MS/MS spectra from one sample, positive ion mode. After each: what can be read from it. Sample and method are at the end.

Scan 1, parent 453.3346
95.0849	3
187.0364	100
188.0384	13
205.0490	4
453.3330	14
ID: Best ion formula, uncertain: C28H46NaO3+. Confidence 0.58. Eluted at 623 s.
Candidates for C28H46O3 [M+Na]+, with the chance of each: Cc1c(O)cc2c(c1C=O)OC(C)(CCCC(C)CCCC(C)CCCC(C)C)CC2, p=11%; Cc1cc(O)c(C=O)c2c1OC(C)(CCCC(C)CCCC(C)CCCC(C)C)CC2, p=10%; CC(=O)c1c(O)ccc2c1OC(C)(CCCC(C)CCCC(C)CCCC(C)C)CC2, p=6%; CC(=O)c1cc2c(cc1O)OC(C)(CCCC(C)CCCC(C)CCCC(C)C)CC2, p=4%; other, p=69%

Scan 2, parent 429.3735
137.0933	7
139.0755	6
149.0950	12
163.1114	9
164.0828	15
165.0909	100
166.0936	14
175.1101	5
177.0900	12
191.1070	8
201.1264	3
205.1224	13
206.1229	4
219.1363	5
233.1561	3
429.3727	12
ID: Ion C29H49O2+, likely [M+H]+ of C29H48O2; structure open. Class: Prenol lipids. Confidence 0.73. Eluted at 639 s.
Candidates for C29H48O2 [M+H]+, with the chance of each: C=C(C)CCCC(C)CCCC(C)CCCC1(C)CCc2c(C)c(O)c(C)c(C)c2O1, p=30%; C=C(C)C(CCC(C)CCCC(C)C)CCC1(C)CCc2c(C)c(O)c(C)c(C)c2O1, p=3%; other, p=67%
Peaks: m/z 139.0755 C8H11O2+; m/z 149.0950 C10H13O+; m/z 163.1114 C11H15O+; m/z 165.0909 C10H13O2+; m/z 175.1101 C12H15O+; m/z 177.0900 C11H13O2+; m/z 191.1070 C12H15O2+; m/z 205.1224 C13H17O2+; m/z 219.1363 C14H19O2+; m/z 429.3727 C29H49O2+ precursor

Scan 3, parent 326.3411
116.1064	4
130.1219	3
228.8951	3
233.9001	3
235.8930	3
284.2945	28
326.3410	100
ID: Ion C21H44NO+, likely [M+H]+ of C21H43NO; structure open. Confidence 0.72. Eluted at 551 s.
Candidates for C21H43NO [M+H]+, with the chance of each: N-propyloctadecanamide, CCCCCCCCCCCCCCCCCC(=O)NCCC, p=38%; other, p=62%
Peaks: m/z 116.1064 C6H14NO+; m/z 130.1219 C7H16NO+ (loss of C14H28); m/z 284.2945 C18H38NO+ (loss of C3H6); m/z 326.3410 C21H44NO+ precursor

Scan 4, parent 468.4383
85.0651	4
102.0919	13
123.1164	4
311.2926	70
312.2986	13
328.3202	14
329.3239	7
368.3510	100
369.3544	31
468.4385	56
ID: Tentatively CCCCCCCCCCCCCCCCCC(=O)OCCN1C(C)(C)CC(O)CC1(C)C or a related isomer (C29H57NO3, [M+H]+). Class: Fatty Acyls. Confidence 0.63. Eluted at 496 s.
Candidates for C29H57NO3 [M+H]+, with the chance of each: CCCCCCCCCCCCCCCCCC(=O)OCCN1C(C)(C)CC(O)CC1(C)C, p=63%; other, p=37%
Peaks: m/z 102.0919 C5H12NO+; m/z 311.2926 C20H39O2+ (loss of C9H19NO); m/z 328.3202 C20H42NO2+ (loss of C9H16O); m/z 368.3510 C23H46NO2+ (loss of C6H12O); m/z 468.4385 C29H58NO3+ precursor

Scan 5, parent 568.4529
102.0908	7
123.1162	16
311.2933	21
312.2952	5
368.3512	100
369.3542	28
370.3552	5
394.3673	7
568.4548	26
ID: Ion C33H62NO6+, likely [M+H]+ of C33H61NO6; structure open. Confidence 0.85. Eluted at 500 s.
Candidates for C33H61NO6 [M+H]+, with the chance of each: CCCCCCCCCCCCCCCCCC(=O)OCCN1C(C)(C)CC(OC(=O)CCC(=O)O)CC1(C)C (in silico), p=21%; other, p=79%
Peaks: m/z 102.0908 C5H12NO+; m/z 123.1162 C9H15+; m/z 311.2933 C20H39O2+; m/z 368.3512 C23H46NO2+; m/z 394.3673 C25H48NO2+ (loss of C8H14O4); m/z 568.4548 C33H62NO6+ precursor

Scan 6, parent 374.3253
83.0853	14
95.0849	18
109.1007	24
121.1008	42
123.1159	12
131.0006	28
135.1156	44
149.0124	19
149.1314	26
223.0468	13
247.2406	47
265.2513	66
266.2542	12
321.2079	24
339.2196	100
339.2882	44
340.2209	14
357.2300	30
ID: Ion formula C21H44NO4+; adduct and structure open. Class: Glycerolipids. Confidence 1.00. Eluted at 487 s.
Peaks: m/z 83.0853 C6H11+; m/z 95.0849 C7H11+; m/z 109.1007 C8H13+; m/z 121.1008 C9H13+; m/z 123.1159 C9H15+; m/z 135.1156 C10H15+; m/z 149.1314 C11H17+; m/z 247.2406 C18H31+ (loss of C3H13NO4); m/z 265.2513 C18H33O+ (loss of C3H11NO3); m/z 339.2882 C21H39O3+ (loss of H2O + NH3)

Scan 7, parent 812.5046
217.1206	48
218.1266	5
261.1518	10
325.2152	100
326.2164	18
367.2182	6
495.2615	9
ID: Tentatively CC(C)(C)c1cc(C(C)(CC(=O)OCCOC(=O)CC(C)(c2ccc(O)c(C(C)(C)C)c2)c2ccc(O)c(C(C)(C)C)c2)c2ccc(O)c(C(C)(C)C)c2)ccc1O (C50H66O8, [M+NH4]+). Class: Benzene and substituted derivatives. Confidence 0.70. Eluted at 494 s.
Candidates for C50H66O8 [M+NH4]+, with the chance of each: CC(C)(C)c1cc(C(C)(CC(=O)OCCOC(=O)CC(C)(c2ccc(O)c(C(C)(C)C)c2)c2ccc(O)c(C(C)(C)C)c2)c2ccc(O)c(C(C)(C)C)c2)ccc1O, p=70%; other, p=30%
Peaks: m/z 217.1206 C14H17O2+; m/z 325.2152 C22H29O2+

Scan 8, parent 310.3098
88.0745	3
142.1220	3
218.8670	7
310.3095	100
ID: Best ion formula, uncertain: C20H40NO+. Eluted at 534 s.

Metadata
Species: Mus musculus
Acquired on: impact
Method: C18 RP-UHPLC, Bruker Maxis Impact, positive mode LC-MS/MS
